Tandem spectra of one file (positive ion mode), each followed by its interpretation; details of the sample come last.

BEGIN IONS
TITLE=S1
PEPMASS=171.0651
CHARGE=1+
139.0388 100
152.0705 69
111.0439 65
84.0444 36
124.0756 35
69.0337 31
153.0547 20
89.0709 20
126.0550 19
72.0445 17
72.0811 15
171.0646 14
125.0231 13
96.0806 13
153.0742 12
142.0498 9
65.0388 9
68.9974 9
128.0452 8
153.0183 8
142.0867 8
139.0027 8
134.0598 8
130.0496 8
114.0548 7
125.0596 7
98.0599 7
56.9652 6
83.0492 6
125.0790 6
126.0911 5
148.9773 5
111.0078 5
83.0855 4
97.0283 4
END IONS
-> Ion C8H11O4+, likely [M+H]+ of C8H10O4; structure open. Elutes at 27 s.

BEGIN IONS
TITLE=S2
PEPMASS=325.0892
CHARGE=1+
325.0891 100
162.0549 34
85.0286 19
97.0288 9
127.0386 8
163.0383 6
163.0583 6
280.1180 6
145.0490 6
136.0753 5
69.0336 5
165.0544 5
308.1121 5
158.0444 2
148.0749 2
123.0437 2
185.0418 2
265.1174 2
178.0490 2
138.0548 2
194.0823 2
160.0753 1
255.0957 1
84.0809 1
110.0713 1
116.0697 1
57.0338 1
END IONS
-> Low-mass fragments fit 138.0548 C7H8NO2+, 136.0753 C8H10NO+, 127.0386 C6H7O3+, 123.0437 C7H7O2+, 97.0288 C5H5O2+, 85.0286 C4H5O2+, 69.0336 C4H5O+. Formula: undetermined. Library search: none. Elutes at 28 s.

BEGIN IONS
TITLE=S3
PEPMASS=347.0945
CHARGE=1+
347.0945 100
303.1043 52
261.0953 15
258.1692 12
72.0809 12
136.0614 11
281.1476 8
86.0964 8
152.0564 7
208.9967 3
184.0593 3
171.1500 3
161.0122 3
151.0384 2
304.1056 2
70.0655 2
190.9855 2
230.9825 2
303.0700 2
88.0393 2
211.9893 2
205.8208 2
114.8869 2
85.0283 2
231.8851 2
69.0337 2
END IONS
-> Precursor loses CO2 to 303.1043, C3H2O3 to 261.0953. Low-mass fragments fit 136.0614 C5H6N5+, 86.0964 C5H12N+, 72.0809 C4H10N+. Formula: undetermined. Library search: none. Elutes at 28 s.

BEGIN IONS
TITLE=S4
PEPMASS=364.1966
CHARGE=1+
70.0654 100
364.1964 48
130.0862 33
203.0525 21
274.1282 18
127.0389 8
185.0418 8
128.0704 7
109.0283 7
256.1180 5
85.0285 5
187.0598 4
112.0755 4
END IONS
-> Formula candidates: C16H30NO8+, score 0.57. Under C16H30NO8+: fragments: 274.1282 C12H20NO6+, 187.0598 C8H11O5+, 127.0389 C6H7O3+, 109.0283 C6H5O2+, 85.0285 C4H5O2+. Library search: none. Elutes at 29 s.

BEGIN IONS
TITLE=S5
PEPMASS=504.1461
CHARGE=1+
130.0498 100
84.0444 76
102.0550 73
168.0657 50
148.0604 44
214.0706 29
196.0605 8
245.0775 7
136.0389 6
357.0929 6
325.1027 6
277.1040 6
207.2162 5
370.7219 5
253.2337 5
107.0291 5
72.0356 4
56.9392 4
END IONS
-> Ion C19H26N3O13+, likely [M+H]+ of C19H25N3O13; structure open. Likely class: Carboxylic acids and derivatives. (p = 0.84). Elutes at 30 s.
Peak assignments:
84.0444 C4H6NO+
102.0550 C4H8NO2+
130.0498 C5H8NO3+
136.0389 C7H6NO2+
148.0604 C5H10NO4+
168.0657 C8H10NO3+
196.0605 C9H10NO4+
214.0706 C9H12NO5+
245.0775 C9H13N2O6+
325.1027 C14H17N2O7+
357.0929 C14H17N2O9+
Structure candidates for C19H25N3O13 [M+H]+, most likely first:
O=C(O)C=CC(=O)NC(CCC(=O)NC(CCC(=O)NC(CCC(=O)O)C(=O)O)C(=O)O)C(=O)O (in silico): 0.18
other: 0.82

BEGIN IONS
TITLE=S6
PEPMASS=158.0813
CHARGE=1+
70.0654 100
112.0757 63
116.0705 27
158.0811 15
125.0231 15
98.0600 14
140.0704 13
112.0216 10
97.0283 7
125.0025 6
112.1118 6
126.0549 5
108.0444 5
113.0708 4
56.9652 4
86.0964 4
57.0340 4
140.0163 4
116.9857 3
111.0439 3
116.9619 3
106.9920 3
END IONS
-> [M+H]+ of C7H11NO3; a weak lead is N-acetylproline, CC(=O)N1CCCC1C(=O)O or something close to it. (p = 0.52). Elutes at 30 s.
Peak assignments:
70.0654 C4H8N+ (C3H4O3 lost)
97.0283 C5H5O2+ (C2H7NO lost)
98.0600 C5H8NO+ (C2H4O2 lost)
108.0444 C6H6NO+ (CH6O2 lost)
112.0757 C6H10NO+ (CH2O2 lost)
116.0705 C5H10NO2+ (C2H2O lost)
126.0549 C6H8NO2+ (CH4O lost)
140.0704 C7H10NO2+ (H2O lost)
158.0811 precursor
Structure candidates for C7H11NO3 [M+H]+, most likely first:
N-acetylproline, CC(=O)N1CCCC1C(=O)O: 0.46
other: 0.54

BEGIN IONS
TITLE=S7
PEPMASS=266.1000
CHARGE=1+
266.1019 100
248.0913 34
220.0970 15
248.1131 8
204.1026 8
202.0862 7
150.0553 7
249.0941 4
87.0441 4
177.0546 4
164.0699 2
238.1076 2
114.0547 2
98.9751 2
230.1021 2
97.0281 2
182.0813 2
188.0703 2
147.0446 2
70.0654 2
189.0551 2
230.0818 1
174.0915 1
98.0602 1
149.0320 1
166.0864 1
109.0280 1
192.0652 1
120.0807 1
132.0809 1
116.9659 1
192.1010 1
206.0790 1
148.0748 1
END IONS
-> Ion C13H16NO5+, likely [M+H]+ of C13H15NO5; structure open. (p = 0.72). Elutes at 31 s.
Peak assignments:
70.0654 C4H8N+
87.0441 C4H7O2+
97.0281 C5H5O2+
114.0547 C5H8NO2+
147.0446 C9H7O2+
150.0553 C8H8NO2+
164.0699 C9H10NO2+
174.0915 C11H12NO+ (C2H4O4 lost)
177.0546 C10H9O3+ (C3H7NO2 lost)
182.0813 C9H12NO3+ (C4H4O2 lost)
188.0703 C11H10NO2+ (C2H6O3 lost)
189.0551 C11H9O3+ (C2H7NO2 lost)
202.0862 C12H12NO2+ (CH2O2 + H2O lost)
204.1026 C12H14NO2+ (CH2O3 lost)
220.0970 C12H14NO3+ (CH2O2 lost)
230.0818 C13H12NO3+ (2 H2O lost)
238.1076 C12H16NO4+ (CO lost)
248.0913 C13H14NO4+ (H2O lost)
266.1019 precursor

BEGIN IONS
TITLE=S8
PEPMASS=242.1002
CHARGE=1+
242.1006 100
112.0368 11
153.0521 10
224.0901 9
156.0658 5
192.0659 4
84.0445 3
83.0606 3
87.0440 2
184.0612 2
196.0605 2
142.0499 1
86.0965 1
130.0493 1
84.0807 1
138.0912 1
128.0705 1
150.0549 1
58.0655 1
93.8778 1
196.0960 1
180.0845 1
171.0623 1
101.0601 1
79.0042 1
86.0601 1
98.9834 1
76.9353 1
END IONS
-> [M+Na]+ of C9H17NO5, probably pantothenic acid, CC(C)(CO)C(O)C(=O)NCCC(=O)O. (p = 0.80). Elutes at 32 s.
Peak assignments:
58.0655 C3H8N+
84.0445 C4H6NO+
84.0807 C5H10N+
86.0601 C4H8NO+
86.0965 C5H12N+
87.0440 C4H7O2+
101.0601 C5H9O2+
112.0368 C3H7NNaO2+
128.0705 C6H10NO2+
130.0493 C5H8NO3+
138.0912 C8H12NO+
142.0499 C6H8NO3+
150.0549 C8H8NO2+ (CH9NaO3 lost)
153.0521 C6H10NaO3+ (C3H7NO2 lost)
156.0658 C7H10NO3+ (C2H7NaO2 lost)
171.0623 C6H12NaO4+ (C3H5NO lost)
224.0901 C9H15NNaO4+ (H2O lost)
242.1006 precursor
Structure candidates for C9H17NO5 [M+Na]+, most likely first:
pantothenic acid, CC(C)(CO)C(O)C(=O)NCCC(=O)O: 0.80
other: 0.20

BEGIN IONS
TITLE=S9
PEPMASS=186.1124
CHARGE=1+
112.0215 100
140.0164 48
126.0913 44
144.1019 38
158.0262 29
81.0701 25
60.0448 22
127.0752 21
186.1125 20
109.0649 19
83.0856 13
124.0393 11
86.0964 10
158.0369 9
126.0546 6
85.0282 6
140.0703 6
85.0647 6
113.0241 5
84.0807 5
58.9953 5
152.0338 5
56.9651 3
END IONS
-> Ion formula C9H16NO3+; adduct and structure open. (p = 0.99). Elutes at 32 s.
Peak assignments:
60.0448 C2H6NO+
81.0701 C6H9+
83.0856 C6H11+
84.0807 C5H10N+
85.0282 C4H5O2+
85.0647 C5H9O+
86.0964 C5H12N+
109.0649 C7H9O+ (C2H7NO2 lost)
124.0393 C6H6NO2+ (C3H10O lost)
126.0546 C6H8NO2+ (C3H8O lost)
126.0913 C7H12NO+ (C2H4O2 lost)
127.0752 C7H11O2+ (C2H5NO lost)
140.0703 C7H10NO2+ (C2H6O lost)
144.1019 C7H14NO2+ (C2H2O lost)
186.1125 precursor

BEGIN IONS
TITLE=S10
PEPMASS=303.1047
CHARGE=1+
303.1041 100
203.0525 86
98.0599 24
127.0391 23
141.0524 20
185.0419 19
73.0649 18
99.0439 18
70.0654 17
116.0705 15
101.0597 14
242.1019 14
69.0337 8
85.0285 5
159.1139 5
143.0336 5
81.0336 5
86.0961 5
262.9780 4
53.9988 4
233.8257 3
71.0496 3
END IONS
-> Precursor loses C6H10O5 to 141.0524. Low-mass fragments fit 127.0391 C6H7O3+, 116.0705 C5H10NO2+, 101.0597 C5H9O2+, 99.0439 C5H7O2+, 98.0599 C5H8NO+, 86.0961 C5H12N+, 85.0285 C4H5O2+, 81.0336 C5H5O+, 73.0649 C4H9O+, 70.0654 C4H8N+, 69.0337 C4H5O+. Formula: undetermined. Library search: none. Elutes at 33 s.

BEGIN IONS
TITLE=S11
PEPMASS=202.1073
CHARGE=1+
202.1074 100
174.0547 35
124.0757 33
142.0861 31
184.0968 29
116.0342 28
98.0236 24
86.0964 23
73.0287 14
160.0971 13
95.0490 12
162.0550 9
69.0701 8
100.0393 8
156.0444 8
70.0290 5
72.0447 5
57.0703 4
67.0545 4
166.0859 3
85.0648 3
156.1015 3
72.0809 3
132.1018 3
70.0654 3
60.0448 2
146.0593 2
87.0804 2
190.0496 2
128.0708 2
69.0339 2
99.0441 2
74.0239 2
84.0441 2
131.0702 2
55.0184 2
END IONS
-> [M+H-H2O]+ of C9H17NO5, probably pantothenic acid, CC(C)(CO)C(O)C(=O)NCCC(=O)O. Likely class: Organooxygen compounds. (p = 0.89). Elutes at 33 s.
Peak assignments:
55.0184 C3H3O+
57.0703 C4H9+
60.0448 C2H6NO+
67.0545 C5H7+
69.0339 C4H5O+
69.0701 C5H9+
70.0290 C3H4NO+
70.0654 C4H8N+
72.0447 C3H6NO+
72.0809 C4H10N+
73.0287 C3H5O2+
74.0239 C2H4NO2+
84.0441 C4H6NO+
85.0648 C5H9O+
86.0964 C5H12N+
87.0804 C5H11O+
95.0490 C6H7O+
98.0236 C4H4NO2+
99.0441 C5H7O2+
100.0393 C4H6NO2+
116.0342 C4H6NO3+ (C5H10O lost)
124.0757 C7H10NO+ (C2H6O3 lost)
128.0708 C6H10NO2+ (C3H6O2 lost)
131.0702 C6H11O3+ (C3H5NO lost)
132.1018 C6H14NO2+ (C3H2O2 lost)
142.0861 C7H12NO2+ (C2H4O2 lost)
156.1015 C8H14NO2+ (CH2O2 lost)
160.0971 C7H14NO3+ (C2H2O lost)
166.0859 C9H12NO2+ (2 H2O lost)
184.0968 C9H14NO3+ (H2O lost)
202.1074 precursor
Structure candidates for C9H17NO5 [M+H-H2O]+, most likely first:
pantothenic acid, CC(C)(CO)C(O)C(=O)NCCC(=O)O: 0.89
other: 0.11

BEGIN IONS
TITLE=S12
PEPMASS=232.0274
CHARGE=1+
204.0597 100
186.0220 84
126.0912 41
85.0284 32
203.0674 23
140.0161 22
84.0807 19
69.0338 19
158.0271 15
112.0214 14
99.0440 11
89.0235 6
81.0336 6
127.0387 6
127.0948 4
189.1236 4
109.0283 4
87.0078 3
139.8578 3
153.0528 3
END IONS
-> Best ion formula, uncertain: C8H10NO5S+. (p = 0.55). Elutes at 33 s.
Peak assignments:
69.0338 C4H5O+
81.0336 C5H5O+
84.0807 C5H10N+
85.0284 C4H5O2+
89.0235 C3H5O3+
99.0440 C5H7O2+
112.0214 C5H6NS+
127.0387 C6H7O3+
140.0161 C6H6NOS+ (C2H4O4 lost)
158.0271 C6H8NO2S+ (C2H2O3 lost)
186.0220 C7H8NO3S+ (CH2O2 lost)
Structure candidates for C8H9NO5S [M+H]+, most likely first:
O=C(O)C1CSC2(C(=O)O)CCC(=O)N12: 0.12
other: 0.88

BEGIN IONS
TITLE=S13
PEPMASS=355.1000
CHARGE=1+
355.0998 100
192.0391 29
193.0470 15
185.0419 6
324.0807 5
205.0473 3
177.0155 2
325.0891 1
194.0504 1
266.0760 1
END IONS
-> [M+Na]+ of C14H20O9; a weak lead is Leonuriside A, COc1cc(O)cc(OC)c1OC1OC(CO)C(O)C(O)C1O or something close to it. Likely class: Organooxygen compounds. (p = 0.52). Elutes at 33 s.
Peak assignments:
177.0155 C7H6NaO4+
185.0419 C6H10NaO5+
192.0391 C8H9NaO4+•
193.0470 C8H10NaO4+
205.0473 C9H10NaO4+
324.0807 C13H17NaO8+•
325.0891 C13H18NaO8+ (CH2O lost)
355.0998 precursor
Structure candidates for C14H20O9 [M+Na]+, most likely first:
Leonuriside A, COc1cc(O)cc(OC)c1OC1OC(CO)C(O)C(O)C1O: 0.32
Koaburaside, COc1cc(OC2OC(CO)C(O)C(O)C2O)cc(OC)c1O: 0.16
other: 0.52

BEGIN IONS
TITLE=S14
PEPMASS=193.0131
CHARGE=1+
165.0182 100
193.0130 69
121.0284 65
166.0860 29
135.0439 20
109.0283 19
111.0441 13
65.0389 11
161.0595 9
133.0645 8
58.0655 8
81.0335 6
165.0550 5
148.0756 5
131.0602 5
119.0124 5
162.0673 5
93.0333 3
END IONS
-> Ion C9H5O5+, likely [M+H]+ of C9H4O5; structure open. (p = 0.75). Elutes at 35 s.
Peak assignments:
109.0283 C6H5O2+ (C3O3 lost)
121.0284 C7H5O2+ (C2O3 lost)
165.0182 C8H5O4+ (CO lost)
193.0130 precursor
Structure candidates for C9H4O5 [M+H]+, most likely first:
Trimellitic anhydride, O=C(O)c1ccc2c(c1)C(=O)OC2=O: 0.10
3H-furo[3,4-f][1,2]benzodioxole-5,7-dione, O=C1OC(=O)c2cc3c(cc21)COO3: 0.08
4-hydroxycyclohepta[c]furan-1,3,5-trione, O=C1OC(=O)c2c1cccc(=O)c2O: 0.04
2-hydroxy-5,6-dioxo-1-benzofuran-3-carbaldehyde, O=Cc1c(O)oc2c1=CC(=O)C(=O)C=2: 0.03
other: 0.75

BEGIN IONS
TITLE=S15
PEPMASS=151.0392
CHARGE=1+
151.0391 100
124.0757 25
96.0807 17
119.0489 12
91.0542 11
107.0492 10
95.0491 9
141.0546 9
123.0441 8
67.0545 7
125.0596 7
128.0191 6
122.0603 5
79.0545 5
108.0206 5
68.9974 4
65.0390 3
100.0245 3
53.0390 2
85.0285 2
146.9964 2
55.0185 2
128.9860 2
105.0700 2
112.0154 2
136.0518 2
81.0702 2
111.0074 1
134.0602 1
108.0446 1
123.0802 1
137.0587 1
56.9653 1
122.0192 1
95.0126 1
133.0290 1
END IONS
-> Best ion formula, uncertain: C8H7O3+. Elutes at 35 s.

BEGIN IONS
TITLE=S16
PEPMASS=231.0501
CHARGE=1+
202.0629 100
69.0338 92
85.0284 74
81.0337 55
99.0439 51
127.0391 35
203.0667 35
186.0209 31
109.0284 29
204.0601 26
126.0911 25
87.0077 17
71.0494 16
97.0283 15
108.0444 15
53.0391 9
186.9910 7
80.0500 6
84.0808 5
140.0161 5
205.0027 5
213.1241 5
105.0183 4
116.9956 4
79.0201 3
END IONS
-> Ion formula C9H11O7+; adduct and structure open. (p = 0.99). Elutes at 35 s.
Peak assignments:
53.0391 C4H5+
69.0338 C4H5O+
71.0494 C4H7O+
81.0337 C5H5O+
85.0284 C4H5O2+
87.0077 C3H3O3+
97.0283 C5H5O2+
99.0439 C5H7O2+
105.0183 C3H5O4+
109.0284 C6H5O2+
127.0391 C6H7O3+
Structure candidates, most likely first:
O=C(O)CC(=O)OCC1OC(O)C(O)C(O)C1O as [M+H-2H2O]+: 0.44
O=C1CC(=O)OC2C(O)C(O)OC(CO1)C2O as [M+H-H2O]+: 0.05
other: 0.51

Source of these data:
Source given for the study: C57BL/6N
Acquired on: Q Exactive
Time: post stress
Method: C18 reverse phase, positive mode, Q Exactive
Latitude and longitude as deposited: 42.06 N, 87.67 W
Material: rodent bedding
Extract: methanol-water (1:1)
Data set: ONR Primary - Stool
